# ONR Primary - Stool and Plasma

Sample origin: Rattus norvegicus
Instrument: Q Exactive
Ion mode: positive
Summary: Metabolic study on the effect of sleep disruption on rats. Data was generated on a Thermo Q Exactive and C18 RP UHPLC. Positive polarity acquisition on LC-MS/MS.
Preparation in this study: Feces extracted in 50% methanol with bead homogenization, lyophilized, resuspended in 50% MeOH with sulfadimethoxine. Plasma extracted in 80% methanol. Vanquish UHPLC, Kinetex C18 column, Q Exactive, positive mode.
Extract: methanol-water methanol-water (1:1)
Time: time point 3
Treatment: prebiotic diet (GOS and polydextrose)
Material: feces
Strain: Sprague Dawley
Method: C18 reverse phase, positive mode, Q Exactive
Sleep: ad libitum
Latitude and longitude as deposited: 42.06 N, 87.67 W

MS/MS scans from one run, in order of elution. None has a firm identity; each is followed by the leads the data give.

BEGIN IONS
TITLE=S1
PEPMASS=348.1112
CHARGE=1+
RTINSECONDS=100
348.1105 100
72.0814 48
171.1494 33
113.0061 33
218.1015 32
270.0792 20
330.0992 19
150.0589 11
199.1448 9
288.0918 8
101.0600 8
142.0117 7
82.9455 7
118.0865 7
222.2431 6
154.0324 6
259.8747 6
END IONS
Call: Neutral losses: C2H4O2 to 288.0918. Low-mass fragments fit 118.0865 C5H12NO2+, 101.0600 C5H9O2+, 72.0814 C4H10N+. Formula: undetermined. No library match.

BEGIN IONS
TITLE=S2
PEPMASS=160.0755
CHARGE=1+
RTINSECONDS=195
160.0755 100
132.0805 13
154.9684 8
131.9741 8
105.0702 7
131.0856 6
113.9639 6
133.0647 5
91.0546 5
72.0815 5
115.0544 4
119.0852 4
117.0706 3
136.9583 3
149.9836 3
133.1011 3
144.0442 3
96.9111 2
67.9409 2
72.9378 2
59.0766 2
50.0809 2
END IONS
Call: Composition C10H10NO+; not identified further.

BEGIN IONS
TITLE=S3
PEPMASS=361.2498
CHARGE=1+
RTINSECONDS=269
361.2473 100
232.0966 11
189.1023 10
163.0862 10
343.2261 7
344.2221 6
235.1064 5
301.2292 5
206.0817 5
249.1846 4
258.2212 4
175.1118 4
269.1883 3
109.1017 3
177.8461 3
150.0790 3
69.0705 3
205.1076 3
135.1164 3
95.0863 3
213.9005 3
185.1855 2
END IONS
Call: Neutral losses: C2H4O2 to 301.2292. Candidate ion formulas, none certain: C21H33N2O3+ (score 0.58, explains 73%). If right, neutral C21H32N2O3, [M+H]+. If C21H33N2O3+: fragments: 344.2221 C21H30NO3+, 301.2292 C19H29N2O+, 258.2212 C18H28N+, 249.1846 C16H25O2+, 232.0966 C13H14NO3+, 206.0817 C11H12NO3+, 189.1023 C11H13N2O+, 175.1118 C12H15O+, 163.0862 C9H11N2O+, 135.1164 C10H15+, 109.1017 C8H13+, 95.0863 C7H11+, 69.0705 C5H9+. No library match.

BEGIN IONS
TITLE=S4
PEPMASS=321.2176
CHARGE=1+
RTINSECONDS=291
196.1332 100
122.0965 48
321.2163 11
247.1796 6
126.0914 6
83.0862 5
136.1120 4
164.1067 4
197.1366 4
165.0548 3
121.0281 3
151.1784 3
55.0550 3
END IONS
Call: Ion C18H29N2O3+, likely [M+H]+ of C18H28N2O3; structure open. Confidence 0.86.
Peaks:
  83.0862 = C6H11+
  122.0965 = C8H12N+ loss of C10H17NO3
  126.0914 = C7H12NO+ loss of C11H17NO2
  136.1120 = C9H14N+ loss of C9H15NO3
  164.1067 = C10H14NO+ loss of C8H15NO2
  196.1332 = C11H18NO2+ loss of C7H11NO
  321.2163 = precursor

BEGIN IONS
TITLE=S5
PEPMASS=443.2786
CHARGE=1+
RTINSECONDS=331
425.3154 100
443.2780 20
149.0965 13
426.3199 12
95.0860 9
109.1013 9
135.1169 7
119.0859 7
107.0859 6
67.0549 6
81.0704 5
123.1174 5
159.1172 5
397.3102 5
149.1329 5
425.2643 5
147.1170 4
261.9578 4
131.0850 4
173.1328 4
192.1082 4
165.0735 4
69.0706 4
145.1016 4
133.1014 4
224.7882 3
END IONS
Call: Composition C27H39O5+; not identified further.

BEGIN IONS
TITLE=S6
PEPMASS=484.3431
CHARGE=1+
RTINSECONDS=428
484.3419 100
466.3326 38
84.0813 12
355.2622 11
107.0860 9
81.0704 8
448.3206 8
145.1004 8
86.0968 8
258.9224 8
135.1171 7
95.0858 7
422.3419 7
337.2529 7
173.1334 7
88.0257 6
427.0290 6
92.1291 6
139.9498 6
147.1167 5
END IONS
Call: Best ion formula, uncertain: C30H46NO4+. Confidence 0.74.
Peaks:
  81.0704 = C6H9+
  84.0813 = C5H10N+
  86.0968 = C5H12N+
  95.0858 = C7H11+
  107.0860 = C8H11+
  135.1171 = C10H15+
  145.1004 = C11H13+
  147.1167 = C11H15+
  173.1334 = C13H17+
  337.2529 = C24H33O+ loss of C6H13NO3
  355.2622 = C24H35O2+ loss of C6H11NO2
  422.3419 = C29H44NO+ loss of CH2O3
  448.3206 = C30H42NO2+ loss of 2 H2O
  466.3326 = C30H44NO3+ loss of H2O
  484.3419 = precursor
